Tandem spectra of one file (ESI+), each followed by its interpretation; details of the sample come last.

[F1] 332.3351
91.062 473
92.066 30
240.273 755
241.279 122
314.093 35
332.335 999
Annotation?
Ion formula C23H42N+; adduct and structure open. A better scan would help confirm this. Some main peaks are unassigned, so the spectrum may be mixed. Eluted at 424 s.

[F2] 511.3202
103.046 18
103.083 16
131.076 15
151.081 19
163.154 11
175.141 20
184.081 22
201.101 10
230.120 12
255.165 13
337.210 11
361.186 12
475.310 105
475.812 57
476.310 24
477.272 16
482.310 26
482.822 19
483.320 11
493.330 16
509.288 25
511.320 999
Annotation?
Ion formula probably C26H49NaO6P+. Another ion of the same compound would help confirm this. Eluted at 410 s.

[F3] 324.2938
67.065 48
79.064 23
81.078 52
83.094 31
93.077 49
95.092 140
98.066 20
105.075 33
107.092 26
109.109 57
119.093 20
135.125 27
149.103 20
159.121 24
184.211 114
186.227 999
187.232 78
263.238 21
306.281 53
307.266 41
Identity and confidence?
Ion formula C20H38NO2+; adduct and structure open. Some main peaks are unassigned, so the spectrum may be mixed. Eluted at 441 s.

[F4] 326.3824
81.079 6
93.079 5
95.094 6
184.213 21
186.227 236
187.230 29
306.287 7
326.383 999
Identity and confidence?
Ion formula probably C22H48N+. A better scan would help confirm this. Eluted at 444 s.

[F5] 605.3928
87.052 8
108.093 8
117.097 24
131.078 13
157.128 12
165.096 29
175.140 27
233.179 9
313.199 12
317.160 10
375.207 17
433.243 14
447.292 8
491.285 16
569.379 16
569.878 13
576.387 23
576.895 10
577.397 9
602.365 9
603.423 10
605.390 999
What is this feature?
Neutral losses: CO to 577.397. Eluted at 465 s.

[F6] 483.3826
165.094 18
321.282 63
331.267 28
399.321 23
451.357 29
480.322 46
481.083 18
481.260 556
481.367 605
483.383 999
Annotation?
Ion formula probably C30H52NaO3+. A better scan would help confirm this. Eluted at 487 s.

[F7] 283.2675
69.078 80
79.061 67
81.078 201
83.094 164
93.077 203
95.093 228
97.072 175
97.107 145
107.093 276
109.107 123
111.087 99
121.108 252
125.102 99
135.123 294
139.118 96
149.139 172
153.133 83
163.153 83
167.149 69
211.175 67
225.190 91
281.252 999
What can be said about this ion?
Ion formula probably C18H35O2+. Some main peaks are unassigned, so the spectrum may be mixed. Eluted at 433 s.

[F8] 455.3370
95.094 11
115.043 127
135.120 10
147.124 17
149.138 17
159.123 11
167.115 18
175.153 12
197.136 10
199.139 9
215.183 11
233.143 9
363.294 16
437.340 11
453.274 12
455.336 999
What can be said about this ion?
Ion formula probably C24H48NaO6+. A better scan would help confirm this. Eluted at 438 s.

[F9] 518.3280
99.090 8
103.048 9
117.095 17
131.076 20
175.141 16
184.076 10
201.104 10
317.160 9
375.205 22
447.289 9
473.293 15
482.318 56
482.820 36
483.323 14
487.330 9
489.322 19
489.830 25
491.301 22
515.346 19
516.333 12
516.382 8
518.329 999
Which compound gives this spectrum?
Ion formula probably C26H49NO7P+. A better scan would help confirm this. Eluted at 425 s.

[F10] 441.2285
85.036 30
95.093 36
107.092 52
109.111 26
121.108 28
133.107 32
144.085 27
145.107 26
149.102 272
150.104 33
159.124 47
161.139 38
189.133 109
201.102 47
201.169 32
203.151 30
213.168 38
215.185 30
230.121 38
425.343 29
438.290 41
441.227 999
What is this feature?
Ion formula C24H34NaO6+; adduct and structure open. A better scan would help confirm this. Eluted at 418 s.

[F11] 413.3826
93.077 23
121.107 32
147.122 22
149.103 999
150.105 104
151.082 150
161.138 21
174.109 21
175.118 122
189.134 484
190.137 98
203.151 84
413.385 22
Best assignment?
Ion formula probably C29H49O+. A better scan would help confirm this. Some main peaks are unassigned, so the spectrum may be mixed. Eluted at 480 s.

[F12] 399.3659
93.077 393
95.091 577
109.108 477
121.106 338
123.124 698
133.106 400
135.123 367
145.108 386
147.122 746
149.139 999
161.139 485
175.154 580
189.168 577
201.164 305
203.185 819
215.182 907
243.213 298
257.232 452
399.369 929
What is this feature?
Ion formula probably C28H47O+. A better scan would help confirm this. Eluted at 457 s.

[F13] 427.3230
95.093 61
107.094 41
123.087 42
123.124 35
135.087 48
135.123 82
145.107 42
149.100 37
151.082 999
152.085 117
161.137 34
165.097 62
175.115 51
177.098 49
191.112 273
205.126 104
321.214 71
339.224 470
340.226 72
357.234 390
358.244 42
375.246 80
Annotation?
Ion formula probably C28H43O3+. Some main peaks are unassigned, so the spectrum may be mixed. Eluted at 435 s.

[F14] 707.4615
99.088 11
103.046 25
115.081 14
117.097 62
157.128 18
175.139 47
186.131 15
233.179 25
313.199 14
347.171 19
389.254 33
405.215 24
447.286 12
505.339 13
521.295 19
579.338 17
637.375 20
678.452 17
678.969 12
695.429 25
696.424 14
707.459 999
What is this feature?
Ion formula probably C34H68NaO13+. A better scan would help confirm this. Eluted at 488 s.

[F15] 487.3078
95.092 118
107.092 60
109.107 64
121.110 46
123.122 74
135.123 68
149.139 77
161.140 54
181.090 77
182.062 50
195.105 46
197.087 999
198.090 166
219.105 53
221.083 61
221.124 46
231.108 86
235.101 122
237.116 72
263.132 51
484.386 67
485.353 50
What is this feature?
Ion formula C29H43O6+; adduct and structure open. A better scan would help confirm this. Some main peaks are unassigned, so the spectrum may be mixed. Eluted at 478 s.

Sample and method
Source: Mus musculus
Mass spectrometer: impact
Sample: method: LC-MS C18 positive ESI, maXis Impact; health: Chagas disease (infected); treatment: Trypanosoma cruzi infection (CL+Luc); material: feces; latitude and longitude as deposited: 32.84 N, 117.26 W; infection phase: post; extract: 50% methanol; time: day 90 post-infection
